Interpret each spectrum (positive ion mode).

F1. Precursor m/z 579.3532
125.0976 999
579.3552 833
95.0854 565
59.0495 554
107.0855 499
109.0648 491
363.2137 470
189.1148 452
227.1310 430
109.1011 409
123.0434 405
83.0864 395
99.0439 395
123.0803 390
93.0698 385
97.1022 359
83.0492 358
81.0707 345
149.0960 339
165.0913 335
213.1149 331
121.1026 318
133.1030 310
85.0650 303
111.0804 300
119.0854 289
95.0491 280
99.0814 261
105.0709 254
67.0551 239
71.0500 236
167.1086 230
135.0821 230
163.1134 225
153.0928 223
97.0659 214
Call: Small ions: 119.0854 C9H11+, 109.1011 C8H13+, 107.0855 C8H11+, 105.0709 C8H9+, 99.0814 C6H11O+, 97.1022 C7H13+, 97.0659 C6H9O+, 95.0854 C7H11+, 93.0698 C7H9+, 83.0864 C6H11+, 81.0707 C6H9+, 71.0500 C4H7O+, 67.0551 C5H7+, 59.0495 C3H7O+. Formula: undetermined. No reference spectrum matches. tR 286 s.

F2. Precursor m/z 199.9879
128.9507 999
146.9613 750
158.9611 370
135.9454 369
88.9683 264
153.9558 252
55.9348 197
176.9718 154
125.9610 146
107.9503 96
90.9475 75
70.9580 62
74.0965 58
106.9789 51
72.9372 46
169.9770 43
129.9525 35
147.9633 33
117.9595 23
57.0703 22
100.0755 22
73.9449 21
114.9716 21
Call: Likely inorganic or metal-containing ion. tR 286 s.

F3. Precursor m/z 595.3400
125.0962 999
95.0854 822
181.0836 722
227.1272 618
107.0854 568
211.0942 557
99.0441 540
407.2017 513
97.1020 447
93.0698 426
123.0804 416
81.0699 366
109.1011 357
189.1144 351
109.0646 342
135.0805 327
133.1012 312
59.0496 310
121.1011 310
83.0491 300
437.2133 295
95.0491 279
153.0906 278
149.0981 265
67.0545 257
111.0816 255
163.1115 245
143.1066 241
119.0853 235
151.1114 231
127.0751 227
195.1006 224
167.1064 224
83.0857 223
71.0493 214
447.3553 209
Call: Small ions: 119.0853 C9H11+, 111.0816 C7H11O+, 109.1011 C8H13+, 107.0854 C8H11+, 97.1020 C7H13+, 95.0854 C7H11+, 93.0698 C7H9+, 83.0857 C6H11+, 81.0699 C6H9+, 67.0545 C5H7+, 59.0496 C3H7O+. Formula: undetermined. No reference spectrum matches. tR 287 s.

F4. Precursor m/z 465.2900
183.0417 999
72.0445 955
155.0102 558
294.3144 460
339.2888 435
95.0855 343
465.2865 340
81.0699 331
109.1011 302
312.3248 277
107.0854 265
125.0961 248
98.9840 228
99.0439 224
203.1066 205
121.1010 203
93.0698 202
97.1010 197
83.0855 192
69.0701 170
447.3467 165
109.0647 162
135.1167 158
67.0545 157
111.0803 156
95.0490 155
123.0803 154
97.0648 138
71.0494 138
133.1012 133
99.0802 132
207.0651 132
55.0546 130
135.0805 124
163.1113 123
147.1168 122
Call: Small ions: 147.1168 C11H15+, 135.1167 C10H15+, 109.1011 C8H13+, 107.0854 C8H11+, 97.1010 C7H13+, 95.0855 C7H11+, 93.0698 C7H9+, 83.0855 C6H11+, 81.0699 C6H9+, 72.0445 C3H6NO+, 69.0701 C5H9+, 67.0545 C5H7+, 55.0546 C4H7+. Formula: undetermined. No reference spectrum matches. tR 292 s.

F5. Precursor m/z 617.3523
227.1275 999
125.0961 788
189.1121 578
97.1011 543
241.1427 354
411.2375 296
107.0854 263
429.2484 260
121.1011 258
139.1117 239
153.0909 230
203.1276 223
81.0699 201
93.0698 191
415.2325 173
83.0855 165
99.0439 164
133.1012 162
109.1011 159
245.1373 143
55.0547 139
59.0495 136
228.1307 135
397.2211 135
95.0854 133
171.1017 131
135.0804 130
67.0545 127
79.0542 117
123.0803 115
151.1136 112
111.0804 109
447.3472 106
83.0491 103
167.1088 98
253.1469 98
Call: Best ion formula, uncertain: C31H53O12+. tR 294 s.
Peaks:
  m/z 447.3472 C28H47O4+
  m/z 429.2484 C22H37O8+
  m/z 415.2325 C21H35O8+
  m/z 411.2375 C22H35O7+
  m/z 397.2211 C21H33O7+
  m/z 245.1373 C12H21O5+
  m/z 241.1427 C13H21O4+
  m/z 227.1275 C12H19O4+
  m/z 203.1276 C10H19O4+
  m/z 189.1121 C9H17O4+
  m/z 171.1017 C9H15O3+
  m/z 139.1117 C9H15O+
  m/z 111.0804 C7H11O+
  m/z 109.1011 C8H13+
  m/z 107.0854 C8H11+
  m/z 99.0439 C5H7O2+
  m/z 97.1011 C7H13+
  m/z 95.0854 C7H11+
  m/z 93.0698 C7H9+
  m/z 83.0855 C6H11+
  m/z 83.0491 C5H7O+
  m/z 81.0699 C6H9+
  m/z 79.0542 C6H7+
  m/z 67.0545 C5H7+
  m/z 59.0495 C3H7O+
  m/z 55.0547 C4H7+

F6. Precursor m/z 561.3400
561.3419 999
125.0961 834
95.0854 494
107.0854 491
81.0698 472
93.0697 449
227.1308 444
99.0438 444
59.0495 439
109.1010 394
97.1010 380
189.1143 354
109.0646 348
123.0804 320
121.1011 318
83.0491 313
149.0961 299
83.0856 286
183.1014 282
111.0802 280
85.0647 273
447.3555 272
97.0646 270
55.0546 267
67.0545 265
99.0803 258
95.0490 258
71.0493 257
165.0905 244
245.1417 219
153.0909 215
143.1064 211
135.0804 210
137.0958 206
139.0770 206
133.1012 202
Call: Small ions: 109.1010 C8H13+, 107.0854 C8H11+, 97.1010 C7H13+, 95.0854 C7H11+, 93.0697 C7H9+, 83.0856 C6H11+, 81.0698 C6H9+, 67.0545 C5H7+, 59.0495 C3H7O+, 55.0546 C4H7+. Formula: undetermined. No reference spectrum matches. tR 295 s.

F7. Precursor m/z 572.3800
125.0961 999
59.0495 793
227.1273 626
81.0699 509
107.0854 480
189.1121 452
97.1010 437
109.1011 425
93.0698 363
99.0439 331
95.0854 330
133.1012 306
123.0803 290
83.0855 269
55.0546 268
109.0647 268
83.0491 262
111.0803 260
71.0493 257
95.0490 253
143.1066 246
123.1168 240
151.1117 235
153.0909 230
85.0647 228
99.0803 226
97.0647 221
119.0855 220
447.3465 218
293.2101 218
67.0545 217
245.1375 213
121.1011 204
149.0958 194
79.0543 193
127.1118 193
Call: Small ions: 123.1168 C9H15+, 119.0855 C9H11+, 109.1011 C8H13+, 107.0854 C8H11+, 97.1010 C7H13+, 95.0854 C7H11+, 93.0698 C7H9+, 83.0855 C6H11+, 81.0699 C6H9+, 79.0543 C6H7+, 67.0545 C5H7+, 59.0495 C3H7O+, 55.0546 C4H7+. Formula candidates: C30H54NO9+, score 0.35. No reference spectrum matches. tR 298 s.

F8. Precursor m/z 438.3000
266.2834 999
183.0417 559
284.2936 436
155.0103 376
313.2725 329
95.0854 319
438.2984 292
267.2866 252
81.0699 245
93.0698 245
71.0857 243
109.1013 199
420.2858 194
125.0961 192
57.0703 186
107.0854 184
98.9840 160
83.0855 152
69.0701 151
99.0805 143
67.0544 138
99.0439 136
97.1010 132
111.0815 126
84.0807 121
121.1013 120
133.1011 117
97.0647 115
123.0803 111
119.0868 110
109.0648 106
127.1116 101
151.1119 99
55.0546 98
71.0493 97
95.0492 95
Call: Likely formula C21H44NO6P ([M+H]+, ion C21H45NO6P+). A better scan would help confirm this. tR 302 s.
Peaks:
  m/z 438.2984 C21H45NO6P+ (precursor)
  m/z 420.2858 C21H43NO5P+
  m/z 313.2725 C19H37O3+
  m/z 284.2936 C18H38NO+
  m/z 266.2834 C18H36N+
  m/z 183.0417 C5H12O5P+
  m/z 155.0103 C3H8O5P+
  m/z 151.1119 C10H15O+
  m/z 127.1116 C8H15O+
  m/z 111.0815 C7H11O+
  m/z 109.1013 C8H13+
  m/z 109.0648 C7H9O+
  m/z 107.0854 C8H11+
  m/z 99.0805 C6H11O+
  m/z 99.0439 C5H7O2+
  m/z 98.9840 H4O4P+
  m/z 97.1010 C7H13+
  m/z 97.0647 C6H9O+
  m/z 95.0854 C7H11+
  m/z 95.0492 C6H7O+
  m/z 93.0698 C7H9+
  m/z 84.0807 C5H10N+
  m/z 83.0855 C6H11+
  m/z 81.0699 C6H9+
  m/z 71.0857 C5H11+
  m/z 71.0493 C4H7O+
  m/z 69.0701 C5H9+
  m/z 67.0544 C5H7+
  m/z 57.0703 C4H9+
  m/z 55.0546 C4H7+

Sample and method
Sample origin: Homo sapiens
MS platform: Q Exactive
Preparation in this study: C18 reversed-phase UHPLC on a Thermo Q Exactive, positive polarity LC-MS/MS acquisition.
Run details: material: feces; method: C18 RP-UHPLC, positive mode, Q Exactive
Title: ONR HumanStudy
MassIVE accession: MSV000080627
